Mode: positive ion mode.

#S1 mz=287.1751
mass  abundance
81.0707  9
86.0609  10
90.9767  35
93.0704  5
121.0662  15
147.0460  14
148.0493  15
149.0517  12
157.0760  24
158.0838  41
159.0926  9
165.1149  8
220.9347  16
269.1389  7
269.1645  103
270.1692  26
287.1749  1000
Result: Precursor loses H2O to 269.1645. Tentative composition C17H23N2O2+. Retention time: 187 s.

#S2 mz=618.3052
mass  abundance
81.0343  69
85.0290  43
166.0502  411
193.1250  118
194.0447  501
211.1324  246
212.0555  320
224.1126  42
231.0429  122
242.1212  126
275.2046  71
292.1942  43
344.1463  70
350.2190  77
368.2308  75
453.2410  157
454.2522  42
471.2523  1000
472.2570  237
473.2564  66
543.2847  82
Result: Tentative composition C28H48N3O10S+. A better scan would help confirm this. Retention time: 193 s.

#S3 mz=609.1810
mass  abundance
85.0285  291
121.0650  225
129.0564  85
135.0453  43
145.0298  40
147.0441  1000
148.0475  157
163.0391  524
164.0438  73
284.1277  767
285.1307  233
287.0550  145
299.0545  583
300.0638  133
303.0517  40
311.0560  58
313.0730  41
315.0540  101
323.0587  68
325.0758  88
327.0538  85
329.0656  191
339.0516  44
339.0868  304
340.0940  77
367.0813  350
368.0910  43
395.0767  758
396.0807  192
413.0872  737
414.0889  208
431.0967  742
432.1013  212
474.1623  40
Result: C28H33O15+; most likely C28H32O15 as [M+H]+. No structure assigned. A better scan would help confirm this. Retention time: 192 s.

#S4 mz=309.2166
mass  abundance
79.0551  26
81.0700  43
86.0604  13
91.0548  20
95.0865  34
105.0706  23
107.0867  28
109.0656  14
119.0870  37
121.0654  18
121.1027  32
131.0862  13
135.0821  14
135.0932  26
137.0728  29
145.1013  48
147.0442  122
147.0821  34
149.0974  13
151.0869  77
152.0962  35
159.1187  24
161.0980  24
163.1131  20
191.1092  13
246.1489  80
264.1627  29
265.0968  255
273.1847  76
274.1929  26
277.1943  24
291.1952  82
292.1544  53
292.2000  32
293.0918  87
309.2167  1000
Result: Tentative composition C17H29N2O3+. A better scan would help confirm this. Retention time: 195 s.

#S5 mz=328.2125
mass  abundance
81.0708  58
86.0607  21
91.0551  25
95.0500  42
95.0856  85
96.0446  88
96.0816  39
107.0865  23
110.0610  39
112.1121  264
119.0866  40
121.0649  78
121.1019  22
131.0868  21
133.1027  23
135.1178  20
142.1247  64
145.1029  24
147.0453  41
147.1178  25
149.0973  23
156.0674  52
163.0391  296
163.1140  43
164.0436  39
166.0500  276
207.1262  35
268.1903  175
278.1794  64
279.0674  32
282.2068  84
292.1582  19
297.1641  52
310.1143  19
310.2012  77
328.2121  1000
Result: Precursor loses H2O to 310.2012, CH2O2 to 282.2068, C2H4O2 to 268.1903. Fragment formulas: 166.0500 C8H8NO3+, 163.0391 C9H7O3+, 112.1121 C7H14N+. Tentative composition C17H30NO5+. Retention time: 191 s.

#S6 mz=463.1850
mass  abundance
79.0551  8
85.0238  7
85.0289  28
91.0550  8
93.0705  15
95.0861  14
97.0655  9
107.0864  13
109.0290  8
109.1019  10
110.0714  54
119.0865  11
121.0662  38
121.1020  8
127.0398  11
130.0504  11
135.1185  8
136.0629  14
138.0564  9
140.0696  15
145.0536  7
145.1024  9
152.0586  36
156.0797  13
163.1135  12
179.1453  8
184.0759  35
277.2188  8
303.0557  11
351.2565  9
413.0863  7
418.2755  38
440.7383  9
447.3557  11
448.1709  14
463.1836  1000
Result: Fragments with one fitting formula: 95.0861 C7H11+, 93.0705 C7H9+, 85.0289 C4H5O2+. Formula: undetermined. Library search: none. Retention time: 192 s.

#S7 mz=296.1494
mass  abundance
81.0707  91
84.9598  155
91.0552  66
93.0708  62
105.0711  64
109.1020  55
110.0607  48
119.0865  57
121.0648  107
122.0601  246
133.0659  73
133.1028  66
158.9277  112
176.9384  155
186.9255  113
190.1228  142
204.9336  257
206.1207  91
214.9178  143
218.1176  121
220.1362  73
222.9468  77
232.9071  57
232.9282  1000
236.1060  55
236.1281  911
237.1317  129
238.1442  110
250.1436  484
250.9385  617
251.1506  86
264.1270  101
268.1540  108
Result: Precursor loses CO to 268.1540, CH2O2 to 250.1436, C2H4O2 to 236.1281. C15H22NO5+; most likely C15H21NO5 as [M+H]+. No structure assigned. Some main peaks are unassigned, so the spectrum may be mixed. Retention time: 195 s.

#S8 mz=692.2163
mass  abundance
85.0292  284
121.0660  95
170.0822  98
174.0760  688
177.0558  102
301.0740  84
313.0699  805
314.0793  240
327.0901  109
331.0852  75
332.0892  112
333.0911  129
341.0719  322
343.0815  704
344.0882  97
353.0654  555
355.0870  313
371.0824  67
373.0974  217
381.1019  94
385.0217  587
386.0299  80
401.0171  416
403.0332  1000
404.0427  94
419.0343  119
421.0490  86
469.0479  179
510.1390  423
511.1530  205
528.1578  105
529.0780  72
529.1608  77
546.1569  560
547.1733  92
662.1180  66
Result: Precursor loses C6H10O4 to 546.1569. C32H38NO16+; most likely C32H37NO16 as [M+H]+. No structure assigned. Retention time: 188 s.

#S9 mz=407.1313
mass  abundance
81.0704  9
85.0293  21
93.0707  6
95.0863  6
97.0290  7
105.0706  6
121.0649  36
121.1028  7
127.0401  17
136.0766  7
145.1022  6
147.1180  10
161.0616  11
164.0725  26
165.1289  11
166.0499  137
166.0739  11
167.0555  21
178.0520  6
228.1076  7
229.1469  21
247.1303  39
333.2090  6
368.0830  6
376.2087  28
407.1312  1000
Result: Tentative composition C20H23O9+. A better scan would help confirm this. Retention time: 189 s.

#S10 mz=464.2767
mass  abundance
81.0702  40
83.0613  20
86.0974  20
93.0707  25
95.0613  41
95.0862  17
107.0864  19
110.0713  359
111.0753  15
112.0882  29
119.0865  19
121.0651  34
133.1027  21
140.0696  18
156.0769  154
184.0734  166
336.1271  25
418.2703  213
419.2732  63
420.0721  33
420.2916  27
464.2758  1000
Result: Precursor loses CH2O2 to 418.2703. Fragments with one fitting formula: 121.0651 C8H9O+, 95.0613 C5H7N2+, 81.0702 C6H9+. Candidate ion formulas, none certain: C24H38N3O6+ (80% of fragment height). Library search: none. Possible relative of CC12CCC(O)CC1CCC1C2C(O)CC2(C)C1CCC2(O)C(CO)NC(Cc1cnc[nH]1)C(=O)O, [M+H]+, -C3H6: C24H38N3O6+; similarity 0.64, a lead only. Retention time: 189 s.

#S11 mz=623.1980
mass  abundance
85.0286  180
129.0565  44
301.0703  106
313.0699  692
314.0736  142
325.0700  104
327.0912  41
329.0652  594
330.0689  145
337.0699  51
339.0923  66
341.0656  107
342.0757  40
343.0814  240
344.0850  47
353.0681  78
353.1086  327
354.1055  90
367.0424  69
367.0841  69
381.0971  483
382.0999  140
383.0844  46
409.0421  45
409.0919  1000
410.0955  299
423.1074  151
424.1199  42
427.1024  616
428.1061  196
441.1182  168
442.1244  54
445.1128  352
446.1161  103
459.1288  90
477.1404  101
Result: Precursor loses C6H10O4 to 477.1404. Fragment formulas: 445.1128 C22H21O10+, 427.1024 C22H19O9+, 381.0971 C21H17O7+, 353.1086 C13H21O11+, 329.0652 C17H13O7+, 313.0699 C17H13O6+. C29H35O15+; most likely C29H34O15 as [M+H]+. No structure assigned. Retention time: 196 s.

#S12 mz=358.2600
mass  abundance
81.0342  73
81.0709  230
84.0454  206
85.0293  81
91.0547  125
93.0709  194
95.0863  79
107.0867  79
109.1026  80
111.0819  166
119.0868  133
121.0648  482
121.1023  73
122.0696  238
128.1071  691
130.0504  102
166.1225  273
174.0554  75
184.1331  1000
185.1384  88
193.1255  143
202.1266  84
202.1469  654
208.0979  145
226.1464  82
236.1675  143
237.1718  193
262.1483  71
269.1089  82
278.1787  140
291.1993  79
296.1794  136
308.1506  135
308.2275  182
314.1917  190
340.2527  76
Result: Tentative composition C19H36NO5+. A better scan would help confirm this. Retention time: 196 s.

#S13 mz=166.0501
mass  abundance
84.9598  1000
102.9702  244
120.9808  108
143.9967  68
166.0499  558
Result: Probably not a sample metabolite as such: calcium adduct ion, CaC2H12N3O3+. Retention time: 187 s.

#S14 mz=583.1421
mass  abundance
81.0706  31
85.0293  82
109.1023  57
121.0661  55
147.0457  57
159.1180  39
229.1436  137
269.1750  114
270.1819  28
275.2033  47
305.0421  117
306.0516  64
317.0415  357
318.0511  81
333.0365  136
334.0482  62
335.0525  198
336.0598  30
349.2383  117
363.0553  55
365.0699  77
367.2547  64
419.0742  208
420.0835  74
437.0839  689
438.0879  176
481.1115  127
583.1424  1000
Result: Precursor loses C6H10O4 to 437.0839. C27H28NaO13+; most likely C27H28O13 as [M+Na]+. No structure assigned. Retention time: 186 s.
Candidates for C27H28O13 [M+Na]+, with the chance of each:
- Apimaysin, CC1OC(c2c(O)cc3oc(-c4ccc(O)cc4)cc(=O)c3c2O)C(OC2OC(C)C(O)C(O)C2O)C(O)C1=O: 0.07
- CC1OC(c2c(O)cc(O)c3c(=O)cc(-c4ccc(O)cc4)oc23)C(OC2OC(C)C(O)C(O)C2O)C(O)C1=O (in silico): 0.03
- something else: 0.90

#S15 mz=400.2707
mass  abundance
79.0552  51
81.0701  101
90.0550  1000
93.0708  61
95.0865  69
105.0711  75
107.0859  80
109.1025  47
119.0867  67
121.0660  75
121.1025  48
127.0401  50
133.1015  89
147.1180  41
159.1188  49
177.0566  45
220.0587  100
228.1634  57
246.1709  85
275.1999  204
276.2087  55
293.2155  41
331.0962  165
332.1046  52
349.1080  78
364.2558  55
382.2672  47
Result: Tentative composition C21H38NO6+. A better scan would help confirm this. Retention time: 194 s.

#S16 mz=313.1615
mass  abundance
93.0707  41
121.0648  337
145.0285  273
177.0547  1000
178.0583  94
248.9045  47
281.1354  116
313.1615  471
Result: Precursor loses CH4O to 281.1354. Tentative composition C14H26NaO6+. Retention time: 194 s.

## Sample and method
Sample origin: Zea mays
MS platform: Q-Exactive
Preparation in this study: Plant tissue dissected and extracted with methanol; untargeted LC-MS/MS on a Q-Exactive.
Extract: methanol
Treatment: untreated control
Material: corn plant tissue
Title: Corn-Bacillus Interaction V
Keywords: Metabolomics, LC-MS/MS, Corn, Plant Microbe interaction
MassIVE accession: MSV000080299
